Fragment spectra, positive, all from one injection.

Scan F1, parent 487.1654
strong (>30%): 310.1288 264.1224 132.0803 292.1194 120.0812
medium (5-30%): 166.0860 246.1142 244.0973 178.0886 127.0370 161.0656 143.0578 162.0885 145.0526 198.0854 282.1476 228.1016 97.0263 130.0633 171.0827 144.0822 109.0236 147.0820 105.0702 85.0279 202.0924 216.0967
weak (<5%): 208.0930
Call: Fragments with one fitting formula: 132.0803 C9H10N+, 120.0812 C8H10N+, 105.0702 C8H9+, 85.0279 C4H5O2+. Retention time: 1.2 min.

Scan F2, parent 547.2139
strong (>30%): 188.0697 [C11H10NO2+]
medium (5-30%): 146.0620 205.0935 189.0778 144.0805 [C10H10N+] 145.0849 [C7H13O3+] 301.1155 203.0885 205.0579 130.0578 170.9903 187.7924 254.1067
weak (<5%): 206.1068 248.0674 115.0489 [C4H7N2O2+] 84.0761 185.1217
Call: Tentative composition C23H35N2O13+. Another ion of the same compound would help confirm this. Retention time: 2.3 min.

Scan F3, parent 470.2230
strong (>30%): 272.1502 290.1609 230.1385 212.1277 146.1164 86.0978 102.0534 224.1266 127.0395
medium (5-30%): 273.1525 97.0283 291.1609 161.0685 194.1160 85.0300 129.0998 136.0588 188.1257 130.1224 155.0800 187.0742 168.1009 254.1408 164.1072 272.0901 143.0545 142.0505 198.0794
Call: Mass differences fit C6H12O6 to 290.1609, C12H20O10 to 146.1164. Fragments with one fitting formula: 164.1072 C10H14NO+, 130.1224 C7H16NO+, 127.0395 C6H7O3+, 97.0283 C5H5O2+. Retention time: 2.4 min.

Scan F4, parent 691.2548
strong (>30%): 349.1377 [C17H21N2O6+] 229.0952 261.1221 [C14H17N2O3+] 350.1381 332.1135 [C17H18NO6+]
medium (5-30%): 276.1253 [C18H16N2O+•] 188.0713 511.1916 [C23H31N2O11+] 258.1115 [C15H16NO3+] 240.1006 [C15H14NO2+] 230.0980 205.0930 296.0909 [C17H14NO4+] 127.0389 [C6H7O3+] 262.1345 [C19H18O+•] 189.0700 [C15H9+] 313.1182 [C17H17N2O4+] 277.1192 183.0861 [C6H15O6+] 673.2469 [C29H41N2O16+ loss of H2O] 271.1068 [C15H15N2O3+] 202.0816 145.0508 144.0818 351.1505 219.1116 [C12H15N2O2+] 132.0801 [C9H10N+] 348.0706 [C16H14NO8+]
Call: Ion C29H43N2O17+, likely [M+H]+ of C29H42N2O17; structure open. Retention time: 2.4 min.

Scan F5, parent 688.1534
strong (>30%): 349.1385 261.1261 229.0974
medium (5-30%): 276.1198 331.1290 188.0714 230.1022 332.1172 511.1909 686.1498 262.1334 258.1171 348.0670 145.0498 136.0601 [C4H10NO4+] 159.0592 [C6H11N2OS+] 349.0651 588.1918 296.0940 217.0953 244.0987 313.1109 673.2262 156.0790 314.0959 166.0863
weak (<5%): 577.7147 350.1407
Call: C21H35N7O13P2S, seen as [M+H]+; assigned to 3'-Dephosphocoenzyme A, CC(C)(COP(=O)(O)OP(=O)(O)OCC1OC(n2cnc3c(N)ncnc32)C(O)C1O)C(O)C(=O)NCCC(=O)NCCS. This scan alone may not settle the call. Retention time: 2.4 min.
Structure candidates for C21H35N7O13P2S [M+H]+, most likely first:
  3'-Dephosphocoenzyme A, CC(C)(COP(=O)(O)OP(=O)(O)OCC1OC(n2cnc3c(N)ncnc32)C(O)C1O)C(O)C(=O)NCCC(=O)NCCS, p=0.92
  none of these, p=0.08

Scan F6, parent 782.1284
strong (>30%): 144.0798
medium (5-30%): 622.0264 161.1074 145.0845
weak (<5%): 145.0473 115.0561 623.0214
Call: Fragments with one fitting formula: 161.1074 C10H13N2+, 144.0798 C10H10N+. Retention time: 2.6 min.

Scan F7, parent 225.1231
strong (>30%): 134.0962 [C9H12N+ loss of C2H5NO3]
medium (5-30%): 119.0722 [C8H9N+•] 117.0602 93.0586 161.0974 97.9714 79.0552 180.1052 107.0842 135.1022 120.0696 132.0837 84.0798 [C5H10N+] 152.1061 [C9H14NO+ loss of C2H3NO2] 200.1281 162.1097 223.1060 94.0622
Call: Tentative composition C11H17N2O3+. Retention time: 2.6 min.

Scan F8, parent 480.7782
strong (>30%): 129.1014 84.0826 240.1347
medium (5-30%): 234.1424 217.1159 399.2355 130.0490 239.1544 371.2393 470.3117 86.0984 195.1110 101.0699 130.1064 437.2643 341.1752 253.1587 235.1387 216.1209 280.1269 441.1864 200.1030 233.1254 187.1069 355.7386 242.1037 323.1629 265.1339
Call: Fragments with one fitting formula: 130.0490 C5H8NO3+, 101.0699 C4H9N2O+. Retention time: 2.8 min.

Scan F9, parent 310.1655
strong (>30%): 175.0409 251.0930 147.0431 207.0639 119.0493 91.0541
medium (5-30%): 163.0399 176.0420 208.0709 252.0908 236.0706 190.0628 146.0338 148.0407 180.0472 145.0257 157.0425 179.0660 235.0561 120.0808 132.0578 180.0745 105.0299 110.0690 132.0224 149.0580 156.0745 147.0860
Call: Composition C16H24NO5+; not identified further. Retention time: 3.2 min.

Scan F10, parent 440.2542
strong (>30%): 206.1161 [C12H16NO2+] 147.0430 [C9H7O2+] 204.1006 [C12H14NO2+]
medium (5-30%): 184.0723 [C9H12O4+•] 323.0896 294.2086 [C20H26N2+•] 223.1406 422.1543 207.1196 119.0484 [C8H7O+] 155.1196 218.1200 148.0463 107.0470 [C5H5N3+•] 205.1425 [C10H21O4+] 275.1777 [C21H23+] 116.0731 185.1015 237.0918 202.0604 [C10H8N3O2+] 210.0782 [C13H10N2O+•] 265.1299 [C14H19NO4+•] 86.0984 277.1898 [C16H25N2O2+] 129.1342 263.0789 324.0883 208.1452
Call: Ion C25H34N3O4+, likely [M+H]+ of C25H33N3O4; structure open. Retention time: 3.5 min.
Structure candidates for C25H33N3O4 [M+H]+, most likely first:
  O=C(C=Cc1ccc(O)cc1)NCCCCNCCCNC(=O)CCc1ccc(O)cc1 (in silico), p=0.12
  O=C(C=Cc1ccc(O)cc1)NCCCNCCCCNC(=O)CCc1ccc(O)cc1 (in silico), p=0.09
  none of these, p=0.79

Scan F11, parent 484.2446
strong (>30%): 177.0534 [C10H9O3+] 145.0307 234.1149 [C16H14N2+•]
medium (5-30%): 163.0379 [C9H7O3+] 308.1989 [C21H26NO+] 183.1163 [C14H15+] 147.0456 235.1154 219.1088 291.1494 [C19H19N2O+] 135.0503 221.0994 129.0998 199.1034 120.0790 322.2155 [C22H28NO+] 468.2136 [C25H30N3O6+ loss of CH4] 287.1483 [C14H23O6+] 277.1284 146.0294 84.0783 183.1479 [C10H19N2O+] 229.1356 162.0590 213.1316 230.1342 145.9962 167.0878
Call: Likely Caffeoyl,feruloyl-spermidine, COc1cc(C=CC(=O)NCCCCNCCCNC(=O)C=Cc2ccc(O)c(O)c2)ccc1O or a close isomer (C26H33N3O6, [M+H]+). Retention time: 3.6 min.
Structure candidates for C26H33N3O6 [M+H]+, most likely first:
  Caffeoyl,feruloyl-spermidine, COc1cc(C=CC(=O)NCCCCNCCCNC(=O)C=Cc2ccc(O)c(O)c2)ccc1O, p=0.08
  COc1cc(C=CC(=O)NCCCNCCCCNC(=O)C=Cc2ccc(O)c(O)c2)ccc1O (in silico), p=0.04
  COc1cc(C=CC(=O)N(CCCCNCCCN)C(=O)C=Cc2ccc(O)c(O)c2)ccc1O, p=0.03
  none of these, p=0.85

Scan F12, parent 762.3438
strong (>30%): 516.2526 [C23H38N3O10+] 546.2601 273.1593 [C16H21N2O2+] 400.2229 [C22H30N3O4+] 547.2636 [C28H39N2O9+] 204.1017 [C12H14NO2+] 180.1008 [C10H14NO2+] 382.2098 [C22H28N3O3+] 528.2516 517.2498 [C21H41O14+] 370.2080 [C15H32NO9+]
medium (5-30%): 762.3423 [C37H52N3O14+ precursor] 150.0906 [C9H12NO+] 438.2365 [C25H32N3O4+] 360.1604 147.0419 [C7H5N3O+•] 726.3239 [C37H48N3O12+ loss of 2 H2O] 580.2930 [C26H46NO13+] 564.2831 [C35H38N3O4+] 383.2160 101.0721 744.3239 371.2059 [C19H31O7+] 600.3012 [C29H46NO12+] 364.1935 [C26H24N2+•] 419.2004 378.1830 [C27H24NO+] 518.2609
Call: Tentative composition C37H52N3O14+. Retention time: 3.6 min.

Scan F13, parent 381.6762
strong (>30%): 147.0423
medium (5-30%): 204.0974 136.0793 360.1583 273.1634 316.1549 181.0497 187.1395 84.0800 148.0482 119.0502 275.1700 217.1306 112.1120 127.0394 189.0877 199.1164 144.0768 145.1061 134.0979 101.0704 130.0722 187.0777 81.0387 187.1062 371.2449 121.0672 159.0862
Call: Fragments with one fitting formula: 127.0394 C6H7O3+, 112.1120 C7H14N+, 101.0704 C4H9N2O+, 84.0800 C5H10N+. Retention time: 3.6 min.

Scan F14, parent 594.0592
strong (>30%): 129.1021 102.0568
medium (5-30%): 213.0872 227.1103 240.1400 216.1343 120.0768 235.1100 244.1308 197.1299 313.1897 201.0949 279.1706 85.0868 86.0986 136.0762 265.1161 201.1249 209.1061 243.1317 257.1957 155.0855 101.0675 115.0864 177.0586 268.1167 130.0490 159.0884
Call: Fragments with one fitting formula: 155.0855 C12H11+, 136.0762 C8H10NO+, 130.0490 C5H8NO3+, 129.1021 C6H13N2O+, 115.0864 C5H11N2O+. Retention time: 3.7 min.

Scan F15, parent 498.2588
strong (>30%): 177.0565 [C13H7N+•] 322.2145 [C22H28NO+] 136.0748 [C8H10NO+] 234.1135 [C16H14N2+•] 498.2617 [C27H36N3O6+ precursor]
medium (5-30%): 129.1034 159.1145 323.2125 [C21H27N2O+] 251.1390 [C13H19N2O3+] 305.1794 178.0600 147.0429 [C9H7O2+] 251.1009 [C12H15N2O4+] 157.1279 235.1153 207.0663 [C14H9NO+•] 332.1599 [C17H22N3O4+] 178.0883 172.1092 248.0815 [C15H10N3O+] 187.1059 190.0452 [C5H8N3O5+] 223.1122 [C16H15O+] 324.2291 215.1377 [C10H19N2O3+] 342.2031 481.2240 268.1195
Call: Likely Di-feruloyl-spermidine, COc1cc(C=CC(=O)NCCCCNCCCNC(=O)C=Cc2ccc(O)c(OC)c2)ccc1O or a close isomer (C27H35N3O6, [M+H]+). Retention time: 3.7 min.
Structure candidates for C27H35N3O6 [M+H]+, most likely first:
  Di-feruloyl-spermidine, COc1cc(C=CC(=O)NCCCCNCCCNC(=O)C=Cc2ccc(O)c(OC)c2)ccc1O, p=0.31
  COc1cc(C=CC(=O)NCCCN(CCCCN)C(=O)C=Cc2ccc(O)c(OC)c2)ccc1O, p=0.08
  COc1cc(C=CC(=O)NCCCCN(CCCN)C(=O)C=Cc2ccc(O)c(OC)c2)ccc1O, p=0.04
  COc1cc(C=CC(=O)N(CCCCNCCCN)C(=O)C=Cc2ccc(O)c(OC)c2)ccc1O, p=0.03
  none of these, p=0.54

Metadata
Organism: Mus musculus
Acquired on: maXis
Run details: method: C18 reverse phase, ESI positive, maXis Impact HD; material: stomach; treatment: gavage of Glycocholic acid; extract: methanol-water (7:3); background: antibiotic treated (ampicillin, vancomycin, neomycin, metronidazole); health: healthy
Data set: Antibiotic Mice All Tissue
